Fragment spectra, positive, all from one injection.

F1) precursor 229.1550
{229.154, 1000} <precursor>
{216.066, 55}
{214.043, 51}
{207.008, 45}
{205.025, 61}
{204.969, 80}
{199.067, 60}
{198.073, 55}
{196.048, 58}
{193.126, 46}
{186.954, 65}
{185.097, 41}
{183.067, 38}
{182.987, 68}
{182.078, 48}
{163.937, 58}
{149.101, 50}
{149.006, 71}
{146.958, 51}
{142.963, 73}
{138.086, 38}
{116.096, 36}
{116.070, 768} <C5H10NO2+>
{116.031, 48}
{115.924, 48}
{115.075, 43} <C6H11O2+>
{97.993, 41}
{86.099, 381}
Result: C11H21N2O3+; most likely C11H20N2O3 as [M+H]+. No structure assigned. tR 2.0 min.
Candidates for C11H20N2O3 [M+H]+, with the chance of each: H-Ile-Pro-OH, CCC(C)C(N)C(=O)N1CCCC1C(=O)O 15%; Leucylproline, CC(C)CC(N)C(=O)N1CCCC1C(=O)O 8%; not listed 77%

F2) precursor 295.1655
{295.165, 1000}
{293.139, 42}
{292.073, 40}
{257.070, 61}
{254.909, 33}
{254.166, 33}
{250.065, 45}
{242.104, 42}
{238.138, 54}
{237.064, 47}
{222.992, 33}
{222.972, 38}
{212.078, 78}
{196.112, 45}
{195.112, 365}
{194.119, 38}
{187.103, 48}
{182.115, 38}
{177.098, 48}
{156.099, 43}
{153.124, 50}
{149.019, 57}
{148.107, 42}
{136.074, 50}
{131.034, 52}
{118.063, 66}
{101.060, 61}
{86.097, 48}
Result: The ion is C15H23N2O4+. A better scan would help confirm this. tR 2.4 min.

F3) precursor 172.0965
{172.097, 1000} <precursor>
{169.069, 65}
{150.009, 50}
{148.010, 24}
{130.977, 24}
{129.979, 25}
{126.091, 361} <C7H12NO+ loss of CH2O2>
{113.985, 27}
{113.056, 36}
{108.961, 29}
{106.984, 31}
{101.059, 43} <C5H9O2+ loss of C3H5NO>
{98.096, 71} <C6H12N+ loss of C2H2O3>
{97.993, 27}
{94.053, 40}
{88.009, 35}
Result: [M+H]+ of C8H13NO3; best candidate, uncertain: Levetiracetam acid, CCC(C(=O)O)N1CCCC1=O. Likely class: Carboxylic acids and derivatives. tR 2.3 min.
Candidates for C8H13NO3 [M+H]+, with the chance of each: Levetiracetam acid, CCC(C(=O)O)N1CCCC1=O 56%; not listed 44%

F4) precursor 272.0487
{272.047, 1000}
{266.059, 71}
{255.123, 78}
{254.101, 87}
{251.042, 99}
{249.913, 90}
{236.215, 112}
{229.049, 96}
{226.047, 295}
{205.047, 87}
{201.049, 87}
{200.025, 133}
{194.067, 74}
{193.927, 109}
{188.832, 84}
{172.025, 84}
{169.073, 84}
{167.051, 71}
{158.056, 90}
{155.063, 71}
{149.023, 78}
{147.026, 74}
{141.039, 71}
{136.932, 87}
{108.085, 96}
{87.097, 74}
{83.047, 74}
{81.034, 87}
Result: Best ion formula, uncertain: C13H10N3O2S+. A better scan would help confirm this. tR 2.3 min.

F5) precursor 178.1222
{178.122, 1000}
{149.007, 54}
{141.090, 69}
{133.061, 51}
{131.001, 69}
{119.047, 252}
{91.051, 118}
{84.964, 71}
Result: The ion is C11H16NO+. tR 1.8 min.

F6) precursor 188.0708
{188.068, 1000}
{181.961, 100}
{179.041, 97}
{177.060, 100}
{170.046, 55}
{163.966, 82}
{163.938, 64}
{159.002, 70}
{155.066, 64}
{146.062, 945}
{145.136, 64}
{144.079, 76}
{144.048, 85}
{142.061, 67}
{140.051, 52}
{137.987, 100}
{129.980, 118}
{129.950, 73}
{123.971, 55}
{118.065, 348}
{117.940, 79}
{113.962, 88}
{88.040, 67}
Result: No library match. No formula scored well. By mass alone: 144.079 C10H10N+, 118.065 C8H8N+. tR 1.9 min.

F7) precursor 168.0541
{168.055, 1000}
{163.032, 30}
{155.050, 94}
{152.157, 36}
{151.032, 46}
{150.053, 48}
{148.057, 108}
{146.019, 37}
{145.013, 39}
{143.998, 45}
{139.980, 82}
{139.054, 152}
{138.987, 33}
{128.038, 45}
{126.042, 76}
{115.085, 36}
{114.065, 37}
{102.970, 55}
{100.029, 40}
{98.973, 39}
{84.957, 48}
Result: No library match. No formula scored well. Mass differences fit C2H2O to 126.042. tR 2.3 min.

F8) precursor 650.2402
{650.239, 356} <precursor>
{633.233, 45}
{632.240, 67}
{535.239, 67} <C24H39O13+>
{534.229, 215} <C22H36N3O12+>
{451.190, 107} <C18H31N2O11+>
{446.151, 285}
{445.146, 1000}
{427.134, 220} <C18H23N2O10+>
{367.113, 39}
{329.132, 139}
{269.111, 56} <C12H17N2O5+>
{256.084, 83}
{246.097, 94} <C10H16NO6+>
{228.090, 40}
{210.078, 162} <C13H10N2O+•>
{209.090, 77} <C10H13N2O3+>
{206.106, 62}
{200.055, 128} <C8H10NO5+>
{188.091, 99} <C8H14NO4+>
{182.044, 276} <C8H8NO4+>
{168.065, 85} <C8H10NO3+>
{150.055, 347} <C8H8NO2+>
{138.054, 108} <C7H8NO2+>
{136.040, 59} <C7H6NO2+>
{126.055, 120} <C6H8NO2+>
{109.028, 48} <C6H5O2+>
{108.045, 58}
Result: Best ion formula, uncertain: C26H40N3O16+. tR 2.1 min.

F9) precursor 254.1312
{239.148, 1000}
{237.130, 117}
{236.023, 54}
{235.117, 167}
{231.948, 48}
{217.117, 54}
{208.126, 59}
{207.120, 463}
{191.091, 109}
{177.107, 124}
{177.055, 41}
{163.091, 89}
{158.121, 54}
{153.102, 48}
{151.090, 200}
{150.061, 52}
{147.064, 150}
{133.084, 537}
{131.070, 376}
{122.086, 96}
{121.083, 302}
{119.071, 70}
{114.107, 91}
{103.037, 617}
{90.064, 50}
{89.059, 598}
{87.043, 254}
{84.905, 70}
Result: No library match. No formula scored well. tR 2.1 min.

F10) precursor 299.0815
{297.177, 105}
{297.147, 102}
{289.886, 94}
{288.095, 124}
{283.178, 213}
{283.071, 70}
{281.150, 76}
{261.962, 67}
{257.247, 70}
{241.122, 73}
{230.982, 81}
{218.084, 67}
{213.091, 78}
{212.165, 73}
{212.070, 89}
{206.075, 92} <C10H12N3S+ loss of CH3NO4>
{195.145, 89}
{193.053, 65}
{172.019, 105} <C7H8O3S+•>
{163.042, 1000} <C6H11O3S+ from *C1OC(CSC)C(O)C1O>
{160.064, 76}
{145.031, 399} <C6H9O2S+>
{143.115, 70}
{137.045, 181} <C5H5N4O+ from *n1cnc2c(=O)[nH]cnc21>
{121.030, 92}
{105.028, 78} <C2H5N2O3+>
{97.030, 78}
{87.099, 86}
Result: [M+H]+ of C11H14N4O4S, probably 5'-Methylthioinosine, CSCC1OC(n2cnc3c(=O)[nH]cnc32)C(O)C1O. Likely class: 5'-deoxyribonucleosides. tR 2.1 min.
Candidates for C11H14N4O4S [M+H]+, with the chance of each: 5'-Methylthioinosine, CSCC1OC(n2cnc3c(=O)[nH]cnc32)C(O)C1O 79%; CSC1OC(Cn2cnc3c(=O)[nH]cnc32)C(O)C1O 11%; not listed 10%

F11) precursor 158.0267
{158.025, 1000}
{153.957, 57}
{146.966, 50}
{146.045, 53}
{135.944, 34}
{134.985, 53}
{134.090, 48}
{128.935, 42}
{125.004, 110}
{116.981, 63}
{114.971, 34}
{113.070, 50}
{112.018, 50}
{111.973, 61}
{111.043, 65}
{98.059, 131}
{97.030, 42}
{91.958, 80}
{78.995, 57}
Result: Best ion formula, uncertain: C6H8NO2S+. A better scan would help confirm this. tR 0.9 min.

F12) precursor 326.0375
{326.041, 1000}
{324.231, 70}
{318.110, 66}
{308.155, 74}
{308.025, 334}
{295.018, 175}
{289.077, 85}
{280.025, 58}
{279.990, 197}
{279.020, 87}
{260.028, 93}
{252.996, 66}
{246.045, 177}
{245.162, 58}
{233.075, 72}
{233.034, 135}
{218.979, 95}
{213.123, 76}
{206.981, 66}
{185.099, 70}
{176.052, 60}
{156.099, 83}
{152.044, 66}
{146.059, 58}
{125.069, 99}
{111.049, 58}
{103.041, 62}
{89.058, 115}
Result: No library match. No formula scored well. Mass differences fit H2O to 308.025. By mass alone: 152.044 C6H6N3O2+. tR 2.2 min.

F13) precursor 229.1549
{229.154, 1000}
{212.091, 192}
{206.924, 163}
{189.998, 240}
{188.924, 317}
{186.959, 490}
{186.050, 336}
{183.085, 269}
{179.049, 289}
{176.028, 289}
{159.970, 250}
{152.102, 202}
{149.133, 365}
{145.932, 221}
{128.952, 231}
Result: Best ion formula, uncertain: C11H21N2O3+. A better scan would help confirm this. Much of the strong signal is not assigned to this ion. tR 1.3 min.

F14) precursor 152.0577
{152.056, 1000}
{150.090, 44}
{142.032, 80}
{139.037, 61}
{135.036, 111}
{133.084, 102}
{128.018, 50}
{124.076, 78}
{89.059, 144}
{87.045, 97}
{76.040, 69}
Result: Best ion formula, uncertain: C5H6N5O+. A better scan would help confirm this. tR 0.6 min.

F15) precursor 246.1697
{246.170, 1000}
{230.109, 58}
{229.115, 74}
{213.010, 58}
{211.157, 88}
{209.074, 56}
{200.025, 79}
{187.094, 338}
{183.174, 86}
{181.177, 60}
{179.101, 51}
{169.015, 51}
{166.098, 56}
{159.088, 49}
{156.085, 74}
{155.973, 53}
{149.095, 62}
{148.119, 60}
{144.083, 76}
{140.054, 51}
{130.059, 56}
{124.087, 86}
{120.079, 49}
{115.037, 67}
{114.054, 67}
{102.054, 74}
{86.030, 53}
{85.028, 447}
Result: The ion is C12H24NO4+. tR 2.2 min.

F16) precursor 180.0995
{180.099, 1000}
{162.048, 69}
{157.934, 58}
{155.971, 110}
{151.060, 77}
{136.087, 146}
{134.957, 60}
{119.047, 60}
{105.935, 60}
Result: Best ion formula, uncertain: C8H15NNaO2+. tR 2.4 min.

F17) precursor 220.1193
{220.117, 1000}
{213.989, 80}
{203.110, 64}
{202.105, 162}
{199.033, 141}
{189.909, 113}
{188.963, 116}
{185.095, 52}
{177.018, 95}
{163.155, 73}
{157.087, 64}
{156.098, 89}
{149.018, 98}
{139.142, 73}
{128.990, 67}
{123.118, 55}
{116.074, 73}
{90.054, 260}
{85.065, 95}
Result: The ion is C9H18NO5+. A better scan would help confirm this. tR 1.2 min.

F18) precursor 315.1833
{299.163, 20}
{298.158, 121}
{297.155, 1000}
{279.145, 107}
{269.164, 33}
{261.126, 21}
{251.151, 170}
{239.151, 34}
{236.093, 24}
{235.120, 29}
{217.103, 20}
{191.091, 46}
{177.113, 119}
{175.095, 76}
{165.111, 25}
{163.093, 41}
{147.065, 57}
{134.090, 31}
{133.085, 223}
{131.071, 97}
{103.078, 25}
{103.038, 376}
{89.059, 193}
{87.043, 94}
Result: Reads as magnesium adduct ion (MgC15H31O3S+). tR 2.3 min.

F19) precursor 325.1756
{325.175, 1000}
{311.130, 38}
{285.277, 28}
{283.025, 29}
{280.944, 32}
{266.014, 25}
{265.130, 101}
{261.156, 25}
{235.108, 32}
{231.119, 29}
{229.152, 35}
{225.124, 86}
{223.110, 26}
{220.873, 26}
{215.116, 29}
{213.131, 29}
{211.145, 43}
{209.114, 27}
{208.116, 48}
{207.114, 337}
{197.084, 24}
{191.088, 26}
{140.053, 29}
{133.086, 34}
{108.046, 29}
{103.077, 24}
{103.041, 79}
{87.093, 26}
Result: Best ion formula, uncertain: C16H25N2O5+. A better scan would help confirm this. tR 2.3 min.

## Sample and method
Source: Homo sapiens
Mass spectrometer: maXis
Study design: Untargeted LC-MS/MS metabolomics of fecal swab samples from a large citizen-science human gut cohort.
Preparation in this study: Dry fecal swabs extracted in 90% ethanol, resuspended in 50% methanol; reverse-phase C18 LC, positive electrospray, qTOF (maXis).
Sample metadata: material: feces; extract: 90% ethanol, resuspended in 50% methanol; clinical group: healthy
Project: AmericanGut3K dataset
